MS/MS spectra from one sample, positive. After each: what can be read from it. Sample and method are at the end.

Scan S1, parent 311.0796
156.0759 100 C6H10N3O2+ (piece *Nc1cc(OC)nc(OC)n1)
156.0105 39 C6H6NO2S+ (piece *S(=O)(=O)c1ccc(N)cc1)
108.0441 33 C6H6NO+
311.0804 19 precursor
154.0605 12 C6H8N3O2+ (piece *Nc1cc(OC)nc(OC)n1)
245.1026 12 C12H13N4O2+ (loss of H2O2S)
218.0229 9 C6H8N3O4S+ (piece *S(=O)(=O)Nc1cc(OC)nc(OC)n1)
92.0495 7 C6H6N+ (piece *c1ccc(N)cc1)
157.0788 6
155.0673 6
173.0571 6
230.0806 5
141.0532 4
157.0111 3
ID: [M+H]+ of C12H14N4O4S, probably Sulfadimethoxine, COc1cc(NS(=O)(=O)c2ccc(N)cc2)nc(OC)n1. (p = 0.79). tR 4.3 min.
Ranked candidates for C12H14N4O4S [M+H]+: 0.79 Sulfadimethoxine, COc1cc(NS(=O)(=O)c2ccc(N)cc2)nc(OC)n1; 0.09 sulphamoprine, COc1cc(OC)nc(NS(=O)(=O)c2ccc(N)cc2)n1; 0.05 Sulfadoxine, COc1ncnc(NS(=O)(=O)c2ccc(N)cc2)c1OC; 0.07 not listed

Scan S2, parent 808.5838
184.0720 100
146.9807 59 C2H5NaO4P+
808.5839 56 precursor
749.5117 45 C41H75NaO8P+ (loss of C3H9N)
625.5179 35
603.5344 20
626.5204 20 C35H74NNaO4P+
750.5079 15 C40H74NNaO8P+ (loss of C4H10)
604.5386 8
86.0972 8 C5H12N+
185.0731 5
751.5151 5
467.2614 4
ID: Best ion formula, uncertain: C44H84NNaO8P+. This scan alone may not settle the call. (p = 0.71). tR 8.7 min.

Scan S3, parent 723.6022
723.6023 100 precursor
603.5383 6 C36H72N2NaO3+
625.5148 6
626.5192 4 C39H71NaO4+•
605.5479 3
627.5334 3
120.9654 2
604.5319 2
601.5163 2
ID: Best ion formula, uncertain: C44H80N2NaO4+. Another ion of the same compound would help confirm this. (p = 0.69). tR 9.5 min.

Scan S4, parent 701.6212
384.3255 100 C26H42NO+
401.3524 52 C26H45N2O+
665.5996 33 C44H77N2O2+ (loss of 2 H2O)
385.3293 31
666.6040 15
402.3552 13
603.5375 11
355.2993 10 C25H39O+
131.0850 6 C10H11+
667.6043 5
604.5382 5
117.0713 3
605.5504 3
367.3001 3
ID: Best ion formula, uncertain: C44H81N2O4+. Likely class: Fatty Acyls. (p = 0.67). tR 9.5 min.
Ranked candidates for C44H80N2O4 [M+H]+: 0.28 CCCCCCC(O)CCCCCCCCCCC(=O)NCc1cccc(CNC(=O)CCCCCCCCCCC(O)CCCCCC)c1; 0.17 CCCCCCC(O)CCCCCCCCCCC(=O)NCc1ccc(CNC(=O)CCCCCCCCCCC(O)CCCCCC)cc1; 0.03 CCCCCCCC(O)CCCCCCCCCC(=O)NCc1cccc(CNC(=O)CCCCCCCCCC(O)CCCCCCC)c1; 0.52 not listed

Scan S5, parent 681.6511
381.3830 100 C24H49N2O+
645.6294 52 C42H81N2O2+ (loss of 2 H2O)
646.6362 26
382.3855 23
364.3557 18 C24H46NO+
100.1115 11 C6H14N+
663.6530 5
647.6401 4
ID: [M+H]+ of C42H84N2O4; a weak lead is CCCCCCC(O)CCCCCCCCCCC(=O)NCCCCCCNC(=O)CCCCCCCCCCC(O)CCCCCC or something close to it. (p = 0.51). tR 9.6 min.
Ranked candidates for C42H84N2O4 [M+H]+: 0.51 CCCCCCC(O)CCCCCCCCCCC(=O)NCCCCCCNC(=O)CCCCCCCCCCC(O)CCCCCC; 0.04 CCCCCCCCC(O)CCCCCCCCC(=O)NCCCCCCNC(=O)CCCCCCCCC(O)CCCCCCCC; 0.45 not listed

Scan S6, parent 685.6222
386.3413 100 C26H44NO+
384.3277 62 C26H42NO+
387.3468 30
385.3309 21
403.3665 19 C26H47N2O+
667.6147 18 C44H79N2O2+ (loss of H2O)
401.3556 17
105.0702 14 C8H9+
668.6161 12 C44H80N2O2+•
388.3469 8
404.3714 7
355.3035 6
402.3543 5
669.6290 4
ID: Best ion formula, uncertain: C44H81N2O3+. (p = 0.59). tR 11.0 min.
Ranked candidates for C44H80N2O3 [M+H]+: 0.26 CCCCCCCCCCCCCCCCCC(=O)NCc1cccc(CNC(=O)CCCCCCCCCCC(O)CCCCCC)c1; 0.74 not listed

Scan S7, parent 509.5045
282.2789 100 C18H36NO+
254.2471 99 C16H32NO+
283.2830 30
226.2159 30 C14H28NO+
310.3084 29 C20H40NO+
255.2490 18
299.3052 17 C18H39N2O+
253.2637 17 C16H33N2+
271.2732 16 C16H35N2O+
281.2961 11 C18H37N2+
225.2305 8
243.2422 7 C14H31N2O+
327.3353 6 C20H43N2O+
507.3306 6
ID: [M+H]+ of C32H64N2O2; a weak lead is N-[2-(tetradecanoylamino)ethyl]hexadecanamide, CCCCCCCCCCCCCCCC(=O)NCCNC(=O)CCCCCCCCCCCCC or something close to it. (p = 0.50). tR 11.2 min.
Ranked candidates for C32H64N2O2 [M+H]+: 0.50 N-[2-(tetradecanoylamino)ethyl]hexadecanamide, CCCCCCCCCCCCCCCC(=O)NCCNC(=O)CCCCCCCCCCCCC; 0.50 not listed

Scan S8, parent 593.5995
310.3098 100 C20H40NO+
327.3377 31 C20H43N2O+
311.3127 23
309.3255 21 C20H41N2+
593.5983 9 precursor
328.3382 8
282.2787 3
ID: [M+H]+ of C38H76N2O2; a weak lead is CCCCCCCCCCCCCCCCCC(=O)NCCNC(=O)CCCCCCCCCCCCCCCCC or something close to it. (p = 0.68). tR 11.9 min.
Ranked candidates for C38H76N2O2 [M+H]+: 0.68 CCCCCCCCCCCCCCCCCC(=O)NCCNC(=O)CCCCCCCCCCCCCCCCC; 0.32 not listed

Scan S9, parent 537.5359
282.2783 100 C18H36NO+
299.3042 23 C18H39N2O+
283.2816 15
281.2929 12 C18H37N2+
300.3097 3
284.2862 3
537.5373 2 precursor
ID: [M+H]+ of C34H68N2O2; a weak lead is N-[2-(hexadecanoylamino)ethyl]hexadecanamide, CCCCCCCCCCCCCCCC(=O)NCCNC(=O)CCCCCCCCCCCCCCC or something close to it. (p = 0.68). tR 11.9 min.
Ranked candidates for C34H68N2O2 [M+H]+: 0.68 N-[2-(hexadecanoylamino)ethyl]hexadecanamide, CCCCCCCCCCCCCCCC(=O)NCCNC(=O)CCCCCCCCCCCCCCC; 0.32 not listed

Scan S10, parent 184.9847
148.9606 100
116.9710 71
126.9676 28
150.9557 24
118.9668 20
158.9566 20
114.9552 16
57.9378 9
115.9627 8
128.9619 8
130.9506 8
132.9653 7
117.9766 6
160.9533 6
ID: Likely inorganic or metal-containing ion. (p = 0.80). tR 13.2 min.

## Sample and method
Acquired on: maXis
Run details: run type: blank; method: C18 UHPLC, positive mode, maXis Impact
Study: GFOP - Food - plate25 complex mixed
Keywords: GFOP, Food, complex
MassIVE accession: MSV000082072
